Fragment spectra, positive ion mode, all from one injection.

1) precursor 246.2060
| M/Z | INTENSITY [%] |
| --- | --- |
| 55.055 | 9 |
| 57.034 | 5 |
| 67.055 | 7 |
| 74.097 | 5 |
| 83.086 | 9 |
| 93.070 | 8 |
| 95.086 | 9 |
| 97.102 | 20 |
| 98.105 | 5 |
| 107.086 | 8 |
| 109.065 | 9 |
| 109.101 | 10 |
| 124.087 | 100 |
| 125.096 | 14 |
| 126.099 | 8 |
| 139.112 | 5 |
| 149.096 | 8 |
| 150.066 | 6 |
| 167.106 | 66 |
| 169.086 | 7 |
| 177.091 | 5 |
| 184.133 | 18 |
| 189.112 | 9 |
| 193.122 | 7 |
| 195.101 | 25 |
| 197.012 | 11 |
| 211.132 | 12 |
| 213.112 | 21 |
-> Ion formula probably C13H28NO3+. Eluted at 174 s.

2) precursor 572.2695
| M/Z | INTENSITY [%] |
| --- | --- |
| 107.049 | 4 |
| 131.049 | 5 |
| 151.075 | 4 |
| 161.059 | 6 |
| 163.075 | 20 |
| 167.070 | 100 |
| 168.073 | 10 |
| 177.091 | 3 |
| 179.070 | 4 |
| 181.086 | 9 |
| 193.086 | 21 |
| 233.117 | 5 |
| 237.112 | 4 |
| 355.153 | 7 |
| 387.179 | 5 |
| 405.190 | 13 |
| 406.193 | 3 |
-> Tentatively Ssioriside, COc1cc(CC(CO)C(COC2OCC(O)C(O)C2O)Cc2cc(OC)c(O)c(OC)c2)cc(OC)c1O or a related isomer (C27H38O12, [M+NH4]+). Class: Lignan glycosides. Eluted at 174 s.
Chance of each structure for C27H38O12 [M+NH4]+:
- Ssioriside, COc1cc(CC(CO)C(COC2OCC(O)C(O)C2O)Cc2cc(OC)c(O)c(OC)c2)cc(OC)c1O 0.69
- none of these 0.31
Annotated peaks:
- 131.049: C9H7O+
- 161.059: C10H9O2+
- 163.075: C10H11O2+
- 167.070: C9H11O3+
- 181.086: C10H13O3+
- 193.086: C11H13O3+
- 233.117: C14H17O3+

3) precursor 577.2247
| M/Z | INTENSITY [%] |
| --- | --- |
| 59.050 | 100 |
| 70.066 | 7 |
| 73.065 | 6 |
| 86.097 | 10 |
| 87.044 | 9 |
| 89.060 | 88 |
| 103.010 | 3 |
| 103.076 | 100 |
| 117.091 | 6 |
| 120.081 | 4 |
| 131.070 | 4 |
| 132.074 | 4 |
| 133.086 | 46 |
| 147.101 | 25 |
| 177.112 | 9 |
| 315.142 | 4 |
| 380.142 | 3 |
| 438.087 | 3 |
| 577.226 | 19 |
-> Tentatively Ssioriside, COc1cc(CC(CO)C(COC2OCC(O)C(O)C2O)Cc2cc(OC)c(O)c(OC)c2)cc(OC)c1O or a related isomer (C27H38O12, [M+Na]+). Class: Lignan glycosides. This ion alone may not settle the call. Eluted at 174 s.
Annotated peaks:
- 59.050: C3H7O+
- 73.065: C4H9O+
- 87.044: C4H7O2+
- 89.060: C4H9O2+
- 103.076: C5H11O2+
- 117.091: C6H13O2+
- 131.070: C6H11O3+
- 133.086: C6H13O3+
- 147.101: C7H15O3+
- 177.112: C8H17O4+
- 315.142: C13H24NaO7+
- 577.226: C27H38NaO12+ precursor

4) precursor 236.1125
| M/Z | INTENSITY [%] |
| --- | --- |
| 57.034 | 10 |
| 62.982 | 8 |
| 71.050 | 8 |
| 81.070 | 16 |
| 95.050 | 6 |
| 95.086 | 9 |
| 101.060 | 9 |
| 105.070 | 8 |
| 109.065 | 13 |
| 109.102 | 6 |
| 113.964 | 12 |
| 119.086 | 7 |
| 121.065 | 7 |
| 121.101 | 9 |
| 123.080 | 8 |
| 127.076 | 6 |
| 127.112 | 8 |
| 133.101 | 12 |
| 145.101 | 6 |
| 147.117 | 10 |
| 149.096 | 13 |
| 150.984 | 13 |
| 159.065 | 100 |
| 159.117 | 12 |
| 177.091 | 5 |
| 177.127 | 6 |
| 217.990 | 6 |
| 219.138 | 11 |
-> Ion formula probably C9H18NO6+. Eluted at 174 s.
Chance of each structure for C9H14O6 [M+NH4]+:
- triacetin, CC(=O)OCC(COC(C)=O)OC(C)=O 0.26
- none of these 0.74
Annotated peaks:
- 57.034: C3H5O+ (loss of C6H13NO5)
- 71.050: C4H7O+ (loss of C5H11NO5)
- 81.070: C6H9+ (loss of C3H9NO6)
- 95.050: C6H7O+ (loss of C3H11NO5)
- 95.086: C7H11+ (loss of C2H7NO6)
- 101.060: C5H9O2+ (loss of C4H9NO4)
- 105.070: C8H9+ (loss of CH9NO6)
- 109.065: C7H9O+ (loss of C2H9NO5)
- 109.102: C8H13+ (loss of CH5NO6)
- 121.065: C8H9O+ (loss of CH9NO5)
- 123.080: C8H11O+ (loss of CH7NO5)
- 127.076: C7H11O2+ (loss of C2H7NO4)
- 127.112: C8H15O+ (loss of CH3NO5)
- 159.065: C7H11O4+ (loss of C2H7NO2)

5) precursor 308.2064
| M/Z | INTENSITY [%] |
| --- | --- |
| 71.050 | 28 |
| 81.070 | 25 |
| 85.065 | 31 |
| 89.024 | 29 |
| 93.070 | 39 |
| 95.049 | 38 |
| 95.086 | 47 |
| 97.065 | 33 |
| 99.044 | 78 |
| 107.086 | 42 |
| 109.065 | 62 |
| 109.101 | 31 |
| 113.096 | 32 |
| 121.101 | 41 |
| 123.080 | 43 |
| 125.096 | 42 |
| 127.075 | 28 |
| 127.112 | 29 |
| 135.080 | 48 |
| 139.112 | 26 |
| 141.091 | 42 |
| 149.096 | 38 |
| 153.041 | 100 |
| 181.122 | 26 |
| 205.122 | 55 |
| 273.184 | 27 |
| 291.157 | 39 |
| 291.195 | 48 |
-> Likely formula C14H26O6 ([M+NH4]+, ion C14H30NO6+). This scan alone may not settle the call. Eluted at 176 s.
Annotated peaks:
- 71.050: C4H7O+
- 81.070: C6H9+
- 85.065: C5H9O+
- 89.024: C3H5O3+
- 93.070: C7H9+
- 95.049: C6H7O+
- 95.086: C7H11+
- 97.065: C6H9O+
- 99.044: C5H7O2+
- 107.086: C8H11+
- 109.065: C7H9O+ (loss of C7H21NO5)
- 109.101: C8H13+ (loss of C6H17NO6)
- 113.096: C7H13O+ (loss of C7H17NO5)
- 121.101: C9H13+ (loss of C5H17NO6)
- 123.080: C8H11O+ (loss of C6H19NO5)
- 125.096: C8H13O+ (loss of C6H17NO5)
- 127.075: C7H11O2+ (loss of C7H19NO4)
- 127.112: C8H15O+ (loss of C6H15NO5)
- 135.080: C9H11O+ (loss of C5H19NO5)
- 139.112: C9H15O+ (loss of C5H15NO5)
- 141.091: C8H13O2+ (loss of C6H17NO4)
- 149.096: C10H13O+ (loss of C4H17NO5)
- 181.122: C11H17O2+ (loss of C3H13NO4)
- 205.122: C13H17O2+ (loss of CH13NO4)

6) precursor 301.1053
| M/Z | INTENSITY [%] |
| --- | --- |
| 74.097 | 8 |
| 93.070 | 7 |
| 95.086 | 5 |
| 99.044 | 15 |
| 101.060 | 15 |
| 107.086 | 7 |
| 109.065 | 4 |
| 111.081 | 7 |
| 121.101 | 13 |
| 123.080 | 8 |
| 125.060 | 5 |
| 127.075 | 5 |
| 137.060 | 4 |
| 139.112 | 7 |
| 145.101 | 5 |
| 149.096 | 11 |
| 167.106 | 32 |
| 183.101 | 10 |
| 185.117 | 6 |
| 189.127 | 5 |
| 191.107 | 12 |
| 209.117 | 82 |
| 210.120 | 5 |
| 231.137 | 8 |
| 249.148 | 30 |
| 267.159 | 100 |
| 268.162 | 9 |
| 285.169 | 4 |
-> Small ions: 149.096 C10H13O+, 139.112 C9H15O+, 127.075 C7H11O2+, 125.060 C7H9O2+, 123.080 C8H11O+, 121.101 C9H13+, 111.081 C7H11O+, 107.086 C8H11+, 101.060 C5H9O2+, 99.044 C5H7O2+, 95.086 C7H11+, 93.070 C7H9+, 74.097 C4H12N+. Eluted at 176 s.

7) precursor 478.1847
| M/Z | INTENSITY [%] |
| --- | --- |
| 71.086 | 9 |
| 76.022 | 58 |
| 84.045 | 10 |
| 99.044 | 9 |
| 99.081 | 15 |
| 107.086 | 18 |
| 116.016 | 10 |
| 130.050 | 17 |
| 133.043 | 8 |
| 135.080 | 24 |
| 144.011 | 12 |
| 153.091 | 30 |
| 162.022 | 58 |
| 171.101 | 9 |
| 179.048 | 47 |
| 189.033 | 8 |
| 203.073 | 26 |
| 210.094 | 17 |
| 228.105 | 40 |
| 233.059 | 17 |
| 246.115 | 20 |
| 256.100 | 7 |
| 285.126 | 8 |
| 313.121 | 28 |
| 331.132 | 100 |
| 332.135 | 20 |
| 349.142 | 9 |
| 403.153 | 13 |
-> Likely formula C19H31N3O9S ([M+H]+, ion C19H32N3O9S+). Class: Carboxylic acids and derivatives. Eluted at 177 s.
Chance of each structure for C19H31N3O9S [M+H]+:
- CCCCCC(=O)C(CC(=O)O)SCC(NC(=O)CCC(N)C(=O)O)C(=O)NCC(=O)O (in silico) 0.05
- NC(CCC(=O)NC(CSC1CC(=O)OC1CCCCCO)C(=O)NCC(=O)O)C(=O)O (in silico) 0.04
- CCCCCC(=O)CC(SCC(NC(=O)CCC(N)C(=O)O)C(=O)NCC(=O)O)C(=O)O (in silico) 0.03
- none of these 0.88
Annotated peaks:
- 71.086: C5H11+
- 76.022: C2H6NS+
- 84.045: C4H6NO+
- 99.044: C5H7O2+
- 99.081: C6H11O+
- 107.086: C8H11+
- 116.016: C4H6NOS+
- 130.050: C5H8NO3+
- 133.043: C4H9N2OS+
- 135.080: C9H11O+
- 144.011: C5H6NO2S+
- 153.091: C9H13O2+
- 162.022: C5H8NO3S+
- 171.101: C9H15O3+
- 179.048: C5H11N2O3S+
- 189.033: C6H9N2O3S+
- 203.073: C9H15O3S+
- 210.094: C11H16NOS+
- 228.105: C11H18NO2S+
- 285.126: C13H21N2O3S+ (loss of C6H11NO6)
- 403.153: C17H27N2O7S+ (loss of C2H5NO2)

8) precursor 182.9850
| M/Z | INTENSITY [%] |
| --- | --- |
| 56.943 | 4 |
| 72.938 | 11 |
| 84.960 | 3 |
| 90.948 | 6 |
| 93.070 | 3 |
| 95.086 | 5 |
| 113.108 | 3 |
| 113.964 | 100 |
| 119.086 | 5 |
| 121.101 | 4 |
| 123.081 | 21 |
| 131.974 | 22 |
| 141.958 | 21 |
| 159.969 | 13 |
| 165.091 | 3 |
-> Reads as inorganic or metal-containing ion. Eluted at 178 s.

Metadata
Organism or sample type: Homo sapiens
MS platform: Q Exactive
Study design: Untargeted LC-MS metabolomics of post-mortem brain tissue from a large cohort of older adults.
Run details: material: brain tissue
Project: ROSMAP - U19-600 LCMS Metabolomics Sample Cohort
